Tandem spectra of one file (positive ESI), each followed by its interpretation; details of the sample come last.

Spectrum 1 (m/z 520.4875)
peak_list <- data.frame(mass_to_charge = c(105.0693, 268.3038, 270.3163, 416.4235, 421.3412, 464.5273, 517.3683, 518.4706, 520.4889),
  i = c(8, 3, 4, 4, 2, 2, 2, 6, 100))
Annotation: Tentative formulas, best first: C37H62N+ (61% of fragment height). If right, neutral C37H61N, [M+H]+. If C37H62N+: fragments: 416.4235 C29H54N+, 270.3163 C18H40N+, 105.0693 C8H9+. RT = 12.4 min

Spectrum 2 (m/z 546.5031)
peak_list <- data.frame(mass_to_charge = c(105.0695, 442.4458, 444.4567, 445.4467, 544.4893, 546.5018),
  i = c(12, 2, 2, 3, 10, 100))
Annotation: Tentative formulas, best first: C39H64N+ (73% of fragment height). If C39H64N+: fragment formulas: 444.4567 C31H58N+, 105.0695 C8H9+. RT = 12.1 min

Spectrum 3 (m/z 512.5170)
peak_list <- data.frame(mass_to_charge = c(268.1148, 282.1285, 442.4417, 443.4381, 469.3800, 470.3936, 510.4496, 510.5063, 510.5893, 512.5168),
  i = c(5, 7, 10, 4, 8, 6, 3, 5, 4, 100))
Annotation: Likely inorganic or metal-containing ion. A better scan would help confirm this. RT = 12.3 min

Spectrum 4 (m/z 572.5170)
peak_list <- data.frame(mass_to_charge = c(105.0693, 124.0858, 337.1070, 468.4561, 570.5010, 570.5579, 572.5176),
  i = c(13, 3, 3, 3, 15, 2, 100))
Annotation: Low-mass fragments fit 105.0693 C8H9+. Tentative formulas, best first: C41H66N+ (66% of fragment height); C36H66N3O2+ (79% of fragment height). RT = 12.0 min

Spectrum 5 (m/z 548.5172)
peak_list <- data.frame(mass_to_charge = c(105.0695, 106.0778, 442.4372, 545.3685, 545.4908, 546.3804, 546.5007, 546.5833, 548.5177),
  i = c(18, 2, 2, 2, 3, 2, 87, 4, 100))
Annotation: Tentative composition C34H71KNO+. This ion alone may not settle the call. RT = 12.2 min

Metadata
Source: Cyanobacteria
Acquired on: maXis
Data set: Cyanobacteria Plate 32 33 34
Tags: cyanobacterial extracts
Repository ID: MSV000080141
